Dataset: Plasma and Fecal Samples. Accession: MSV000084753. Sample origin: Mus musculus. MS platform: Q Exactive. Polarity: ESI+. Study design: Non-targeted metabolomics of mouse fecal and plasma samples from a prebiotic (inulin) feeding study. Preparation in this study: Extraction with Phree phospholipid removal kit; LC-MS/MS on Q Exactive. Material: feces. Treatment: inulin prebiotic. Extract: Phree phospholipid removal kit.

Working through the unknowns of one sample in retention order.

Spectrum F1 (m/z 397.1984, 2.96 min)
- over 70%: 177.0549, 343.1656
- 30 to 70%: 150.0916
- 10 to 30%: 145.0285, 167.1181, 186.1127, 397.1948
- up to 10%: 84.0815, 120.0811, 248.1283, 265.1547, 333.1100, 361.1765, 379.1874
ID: C19H29N2O7+; most likely C19H28N2O7 as [M+H]+. No structure assigned. Class: Carboxylic acids and derivatives.
Peak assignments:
397.1948 = precursor
379.1874 = C19H27N2O6+ loss of H2O
361.1765 = C19H25N2O5+ loss of 2 H2O
343.1656 = C19H23N2O4+ loss of 3 H2O
265.1547 = C14H21N2O3+
248.1283 = C14H18NO3+
186.1127 = C9H16NO3+
177.0549 = C10H9O3+
167.1181 = C9H15N2O+
150.0916 = C9H12NO+
145.0285 = C9H5O2+
120.0811 = C8H10N+
84.0815 = C5H10N+

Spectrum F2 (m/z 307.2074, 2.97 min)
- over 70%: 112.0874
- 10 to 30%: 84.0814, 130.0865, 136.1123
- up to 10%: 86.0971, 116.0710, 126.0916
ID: By mass alone: 116.0710 C5H10NO2+, 86.0971 C5H12N+, 84.0814 C5H10N+. Possible markers: 84.0814 (lysine or pipecolate immonium). No confident formula. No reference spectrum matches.

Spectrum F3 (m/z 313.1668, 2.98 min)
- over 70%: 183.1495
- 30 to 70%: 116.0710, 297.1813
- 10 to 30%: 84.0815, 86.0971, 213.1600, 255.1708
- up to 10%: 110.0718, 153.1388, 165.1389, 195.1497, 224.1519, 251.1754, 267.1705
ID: By mass alone: 165.1389 C10H17N2+, 153.1388 C9H17N2+, 116.0710 C5H10NO2+, 86.0971 C5H12N+, 84.0815 C5H10N+. Possible markers: 86.0971 (leucine or isoleucine immonium). No confident formula. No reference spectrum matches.

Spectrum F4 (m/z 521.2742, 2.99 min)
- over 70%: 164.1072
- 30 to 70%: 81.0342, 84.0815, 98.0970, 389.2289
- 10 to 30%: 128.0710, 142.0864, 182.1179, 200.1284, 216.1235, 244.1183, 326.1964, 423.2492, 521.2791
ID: By mass alone: 128.0710 C6H10NO2+, 98.0970 C6H12N+, 84.0815 C5H10N+, 81.0342 C5H5O+. Possible markers: 84.0815 (lysine or pipecolate immonium). No confident formula. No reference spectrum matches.

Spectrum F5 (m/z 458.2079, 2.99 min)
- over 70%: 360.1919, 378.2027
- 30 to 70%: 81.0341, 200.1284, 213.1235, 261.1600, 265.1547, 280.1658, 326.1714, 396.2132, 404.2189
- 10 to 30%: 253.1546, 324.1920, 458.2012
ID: By mass alone: 81.0341 C5H5O+. No confident formula. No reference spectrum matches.

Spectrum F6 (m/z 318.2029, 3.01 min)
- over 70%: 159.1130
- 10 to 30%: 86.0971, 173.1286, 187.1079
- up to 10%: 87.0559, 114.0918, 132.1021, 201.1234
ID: C14H28N3O5+; most likely C14H27N3O5 as [M+H]+. No structure assigned.
Peak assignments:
201.1234 = C9H17N2O3+
187.1079 = C8H15N2O3+
173.1286 = C8H17N2O2+
159.1130 = C7H15N2O2+
132.1021 = C6H14NO2+
114.0918 = C6H12NO+
87.0559 = C3H7N2O+
86.0971 = C5H12N+
Ranked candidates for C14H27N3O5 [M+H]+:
Ser-Val-Leu, CC(C)CC(NC(=O)C(NC(=O)C(N)CO)C(C)C)C(=O)O: 0.25
Ser-Val-Ile, CCC(C)C(NC(=O)C(NC(=O)C(N)CO)C(C)C)C(=O)O: 0.12
something else: 0.63

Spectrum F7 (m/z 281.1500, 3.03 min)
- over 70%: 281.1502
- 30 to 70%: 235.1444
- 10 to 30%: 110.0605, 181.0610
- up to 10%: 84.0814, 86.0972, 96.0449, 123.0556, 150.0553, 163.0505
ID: Ion formula probably C14H21N2O4+. This scan alone may not settle the call.
Peak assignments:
281.1502 = precursor
235.1444 = C13H19N2O2+ loss of CH2O2
181.0610 = C8H9N2O3+
163.0505 = C8H7N2O2+
150.0553 = C8H8NO2+
123.0556 = C6H7N2O+
110.0605 = C6H8NO+
96.0449 = C5H6NO+
86.0972 = C5H12N+
84.0814 = C5H10N+

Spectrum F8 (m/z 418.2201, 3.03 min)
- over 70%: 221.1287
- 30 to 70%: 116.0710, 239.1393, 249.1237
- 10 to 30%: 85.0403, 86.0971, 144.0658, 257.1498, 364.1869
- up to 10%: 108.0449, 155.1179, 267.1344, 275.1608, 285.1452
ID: By mass alone: 144.0658 C6H10NO3+, 116.0710 C5H10NO2+, 108.0449 C6H6NO+, 86.0971 C5H12N+, 85.0403 C3H5N2O+. No confident formula. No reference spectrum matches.

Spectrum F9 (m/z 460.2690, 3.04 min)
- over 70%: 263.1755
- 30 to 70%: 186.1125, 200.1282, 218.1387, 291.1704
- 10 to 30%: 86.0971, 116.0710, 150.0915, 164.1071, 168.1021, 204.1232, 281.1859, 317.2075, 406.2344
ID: Ion formula probably C26H38NO6+. The call may need more than this one scan.
Peak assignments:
406.2344 = C23H34O6+•
218.1387 = C10H20NO4+
204.1232 = C9H18NO4+
200.1282 = C10H18NO3+
186.1125 = C9H16NO3+
168.1021 = C9H14NO2+
164.1071 = C10H14NO+
150.0915 = C9H12NO+
116.0710 = C5H10NO2+
86.0971 = C5H12N+
Ranked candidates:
CC(=O)OC(C)C=CC(=O)NC1CC(C)C(CC=C(C)C=CC2OCCC3(CO3)C2O)OC1C as [M+H-H2O]+: 0.10
Spliceostatin E, CC(=O)OC(C)C=CC(=O)NC1CC(C)C(CC=C(C)C=CC2CC(C)=CC(=O)O2)OC1C as [M+H]+: 0.06
something else: 0.84

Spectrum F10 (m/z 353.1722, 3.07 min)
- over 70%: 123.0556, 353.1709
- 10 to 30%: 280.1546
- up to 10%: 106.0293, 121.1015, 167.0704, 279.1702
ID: By mass alone: 123.0556 C6H7N2O+, 121.1015 C9H13+. Candidate ion formulas, none certain: C17H25N2O6+, score 0.49. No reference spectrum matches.

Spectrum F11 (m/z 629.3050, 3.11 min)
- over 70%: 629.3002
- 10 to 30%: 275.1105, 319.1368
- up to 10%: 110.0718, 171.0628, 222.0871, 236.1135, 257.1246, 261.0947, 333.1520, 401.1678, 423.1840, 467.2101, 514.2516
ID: No confident formula. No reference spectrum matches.

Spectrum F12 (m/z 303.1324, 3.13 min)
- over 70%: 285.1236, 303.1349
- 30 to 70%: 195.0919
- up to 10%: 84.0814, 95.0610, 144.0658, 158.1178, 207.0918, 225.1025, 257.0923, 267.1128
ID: C16H19N2O4+; most likely C16H18N2O4 as [M+H]+. No structure assigned. This scan alone may not settle the call.
Peak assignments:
303.1349 = precursor
285.1236 = C16H17N2O3+ loss of H2O
267.1128 = C16H15N2O2+ loss of 2 H2O
257.0923 = C14H13N2O3+ loss of C2H6O
225.1025 = C14H13N2O+ loss of C2H6O3
207.0918 = C14H11N2+ loss of C2H8O4
195.0919 = C13H11N2+
144.0658 = C6H10NO3+
95.0610 = C5H7N2+
84.0814 = C5H10N+
Ranked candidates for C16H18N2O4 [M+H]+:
Aspergillspin B, OCC(O)C(O)CC(O)c1nccc2c1[nH]c1ccccc12: 0.38
something else: 0.62

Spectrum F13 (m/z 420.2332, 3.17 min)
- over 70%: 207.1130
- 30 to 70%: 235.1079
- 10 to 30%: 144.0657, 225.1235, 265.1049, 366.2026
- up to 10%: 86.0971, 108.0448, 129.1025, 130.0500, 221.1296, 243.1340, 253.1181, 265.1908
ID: Precursor loses 3 H2O to 366.2026. By mass alone: 144.0657 C6H10NO3+, 130.0500 C5H8NO3+, 129.1025 C6H13N2O+, 108.0448 C6H6NO+, 86.0971 C5H12N+. No confident formula. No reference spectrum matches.

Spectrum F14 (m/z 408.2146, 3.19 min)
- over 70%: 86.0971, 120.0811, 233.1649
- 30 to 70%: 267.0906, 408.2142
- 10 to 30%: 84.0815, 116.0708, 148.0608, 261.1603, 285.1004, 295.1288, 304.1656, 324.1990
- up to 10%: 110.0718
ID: C20H30N3O6+; most likely C20H29N3O6 as [M+H]+. No structure assigned. Class: Polypeptides.
Peak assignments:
408.2142 = precursor
304.1656 = C16H22N3O3+
295.1288 = C14H19N2O5+
261.1603 = C15H21N2O2+
233.1649 = C14H21N2O+
148.0608 = C5H10NO4+
120.0811 = C8H10N+
116.0708 = C5H10NO2+
110.0718 = C5H8N3+
86.0971 = C5H12N+
84.0815 = C5H10N+
Ranked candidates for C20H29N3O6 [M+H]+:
Leu-Phe-Glu, CC(C)CC(N)C(=O)NC(Cc1ccccc1)C(=O)NC(CCC(=O)O)C(=O)O: 0.28
Ile-Phe-Glu, CCC(C)C(N)C(=O)NC(Cc1ccccc1)C(=O)NC(CCC(=O)O)C(=O)O: 0.17
something else: 0.55

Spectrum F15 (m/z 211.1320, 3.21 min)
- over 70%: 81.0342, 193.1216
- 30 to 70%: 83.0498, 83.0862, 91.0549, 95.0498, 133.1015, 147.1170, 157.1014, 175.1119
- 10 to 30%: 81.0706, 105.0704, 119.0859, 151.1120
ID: Precursor loses H2O to 193.1216, 2 H2O to 175.1119, 3 H2O to 157.1014, CH2O2 + H2O to 147.1170. By mass alone: 151.1120 C10H15O+, 147.1170 C11H15+, 133.1015 C10H13+, 119.0859 C9H11+, 105.0704 C8H9+, 95.0498 C6H7O+, 91.0549 C7H7+, 83.0862 C6H11+, 83.0498 C5H7O+, 81.0706 C6H9+, 81.0342 C5H5O+. Possible markers: 91.0549 (benzyl or tropylium). No confident formula. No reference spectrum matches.

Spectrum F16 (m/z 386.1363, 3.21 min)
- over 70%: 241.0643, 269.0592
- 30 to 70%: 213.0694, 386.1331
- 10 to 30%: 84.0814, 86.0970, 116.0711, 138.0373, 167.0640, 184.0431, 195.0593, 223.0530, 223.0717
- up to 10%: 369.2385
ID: By mass alone: 116.0711 C5H10NO2+, 86.0970 C5H12N+, 84.0814 C5H10N+. Candidate ion formulas, none certain: C16H24N3O6S+, score 0.11. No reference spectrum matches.

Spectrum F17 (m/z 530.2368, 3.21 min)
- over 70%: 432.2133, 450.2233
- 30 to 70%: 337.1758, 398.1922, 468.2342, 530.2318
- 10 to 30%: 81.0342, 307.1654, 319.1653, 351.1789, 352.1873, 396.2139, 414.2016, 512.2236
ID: By mass alone: 81.0342 C5H5O+. Candidate ion formulas, none certain: C23H36N3O11+, score 0.13. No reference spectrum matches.

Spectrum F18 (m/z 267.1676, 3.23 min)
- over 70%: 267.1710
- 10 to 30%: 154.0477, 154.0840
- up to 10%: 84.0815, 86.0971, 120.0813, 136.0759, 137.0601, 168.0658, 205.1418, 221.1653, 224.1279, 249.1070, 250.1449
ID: Ion formula probably C14H23N2O3+.

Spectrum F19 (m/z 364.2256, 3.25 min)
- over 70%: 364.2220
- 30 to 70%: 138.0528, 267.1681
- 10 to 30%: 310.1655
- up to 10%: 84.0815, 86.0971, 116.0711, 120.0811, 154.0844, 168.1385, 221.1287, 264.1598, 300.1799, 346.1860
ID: By mass alone: 120.0811 C8H10N+, 116.0711 C5H10NO2+, 86.0971 C5H12N+, 84.0815 C5H10N+. Possible markers: 86.0971 (leucine or isoleucine immonium). No confident formula. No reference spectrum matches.

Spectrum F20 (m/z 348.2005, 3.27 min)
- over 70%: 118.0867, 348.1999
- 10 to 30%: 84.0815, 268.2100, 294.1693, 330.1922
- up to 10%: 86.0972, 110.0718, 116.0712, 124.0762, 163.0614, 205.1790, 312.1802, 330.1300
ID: Precursor loses 3 H2O to 294.1693. Candidate ion formulas, none certain: C16H30NO7+, score 0.75. Top candidate: [M+H]+ of C16H29NO7. Assuming C16H30NO7+: main product ions: 330.1922 C16H28NO6+, 312.1802 C16H26NO5+, 294.1693 C16H24NO4+, 163.0614 C6H11O5+, 124.0762 C7H10NO+, 118.0867 C5H12NO2+, 116.0712 C5H10NO2+, 86.0972 C5H12N+, 84.0815 C5H10N+. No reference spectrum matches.

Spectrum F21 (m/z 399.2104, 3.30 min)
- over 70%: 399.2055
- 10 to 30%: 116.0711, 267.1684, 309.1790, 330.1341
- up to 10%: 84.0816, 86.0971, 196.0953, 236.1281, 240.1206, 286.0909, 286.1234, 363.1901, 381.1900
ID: Precursor loses 2 H2O to 363.1901, C5H8O4 to 267.1684. By mass alone: 116.0711 C5H10NO2+, 86.0971 C5H12N+, 84.0816 C5H10N+. Possible markers: 86.0971 (leucine or isoleucine immonium), 84.0816 (lysine or pipecolate immonium). No confident formula. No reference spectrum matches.

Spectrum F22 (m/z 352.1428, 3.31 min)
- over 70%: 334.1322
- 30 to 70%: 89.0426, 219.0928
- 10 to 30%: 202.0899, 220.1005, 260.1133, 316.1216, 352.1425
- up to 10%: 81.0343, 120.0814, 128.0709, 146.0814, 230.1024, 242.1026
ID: Ion formula probably C14H26NO7S+. This scan alone may not settle the call.
Peak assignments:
352.1425 = precursor
334.1322 = C14H24NO6S+ loss of H2O
316.1216 = C14H22NO5S+ loss of 2 H2O
260.1133 = C11H18NO6+ loss of C3H8OS
242.1026 = C11H16NO5+
230.1024 = C10H16NO5+
220.1005 = C9H18NO3S+
202.0899 = C9H16NO2S+
146.0814 = C6H12NO3+
128.0709 = C6H10NO2+
120.0814 = C8H10N+
89.0426 = C4H9S+
81.0343 = C5H5O+

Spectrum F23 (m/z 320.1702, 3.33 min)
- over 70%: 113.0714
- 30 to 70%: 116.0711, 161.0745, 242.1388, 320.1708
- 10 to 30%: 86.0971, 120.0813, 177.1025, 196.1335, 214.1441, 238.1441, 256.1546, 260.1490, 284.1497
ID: Precursor loses 2 H2O to 284.1497, C2H4O2 to 260.1490, CH2O2 + H2O to 256.1546. By mass alone: 120.0813 C8H10N+, 116.0711 C5H10NO2+, 113.0714 C5H9N2O+, 86.0971 C5H12N+. Possible markers: 120.0813 (phenylalanine immonium), 86.0971 (leucine or isoleucine immonium). No confident formula. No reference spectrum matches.

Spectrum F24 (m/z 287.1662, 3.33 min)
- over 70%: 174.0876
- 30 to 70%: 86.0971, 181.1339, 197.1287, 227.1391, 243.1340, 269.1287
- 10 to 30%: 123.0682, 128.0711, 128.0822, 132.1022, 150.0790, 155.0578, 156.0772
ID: By mass alone: 128.0822 C5H10N3O+, 86.0971 C5H12N+. Possible markers: 86.0971 (leucine or isoleucine immonium). No confident formula. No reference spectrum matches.

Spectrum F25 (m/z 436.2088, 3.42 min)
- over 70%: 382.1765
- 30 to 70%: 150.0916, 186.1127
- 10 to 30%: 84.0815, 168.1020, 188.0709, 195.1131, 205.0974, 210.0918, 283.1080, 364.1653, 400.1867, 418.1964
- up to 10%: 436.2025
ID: Ion formula probably C21H30N3O7+. This ion alone may not settle the call.
Peak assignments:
418.1964 = C21H28N3O6+ loss of H2O
400.1867 = C21H26N3O5+ loss of 2 H2O
382.1765 = C21H24N3O4+ loss of 3 H2O
364.1653 = C21H22N3O3+ loss of H8O4
210.0918 = C14H12NO+
205.0974 = C11H13N2O2+
195.1131 = C10H15N2O2+
188.0709 = C11H10NO2+
186.1127 = C9H16NO3+
168.1020 = C9H14NO2+
150.0916 = C9H12NO+
84.0815 = C5H10N+

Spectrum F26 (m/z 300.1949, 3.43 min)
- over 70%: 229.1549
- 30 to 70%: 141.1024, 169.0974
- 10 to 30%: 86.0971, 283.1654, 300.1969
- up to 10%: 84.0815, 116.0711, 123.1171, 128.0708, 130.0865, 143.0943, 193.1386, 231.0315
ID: By mass alone: 130.0865 C6H12NO2+, 116.0711 C5H10NO2+, 86.0971 C5H12N+, 84.0815 C5H10N+. No confident formula. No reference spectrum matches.

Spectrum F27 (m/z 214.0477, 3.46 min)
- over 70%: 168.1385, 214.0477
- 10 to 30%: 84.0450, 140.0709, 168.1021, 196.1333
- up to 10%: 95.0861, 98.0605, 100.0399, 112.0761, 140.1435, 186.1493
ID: Ion formula probably C10H9NNaO3+. The call may need more than this one scan.

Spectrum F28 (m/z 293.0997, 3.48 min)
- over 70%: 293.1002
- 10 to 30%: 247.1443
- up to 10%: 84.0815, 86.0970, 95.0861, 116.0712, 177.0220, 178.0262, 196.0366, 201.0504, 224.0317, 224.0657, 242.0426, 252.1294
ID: By mass alone: 116.0712 C5H10NO2+, 95.0861 C7H11+, 86.0970 C5H12N+, 84.0815 C5H10N+. Possible markers: 86.0970 (leucine or isoleucine immonium), 84.0815 (lysine or pipecolate immonium). No confident formula. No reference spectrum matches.

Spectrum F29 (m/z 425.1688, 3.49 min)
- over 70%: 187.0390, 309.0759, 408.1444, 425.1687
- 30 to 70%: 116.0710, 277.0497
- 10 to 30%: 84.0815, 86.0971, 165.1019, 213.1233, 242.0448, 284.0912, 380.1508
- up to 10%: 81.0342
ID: By mass alone: 116.0710 C5H10NO2+, 86.0971 C5H12N+, 84.0815 C5H10N+, 81.0342 C5H5O+. Possible markers: 86.0971 (leucine or isoleucine immonium), 84.0815 (lysine or pipecolate immonium). Candidate ion formulas, none certain: C21H26N2NaO6+, score 0.41. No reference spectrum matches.
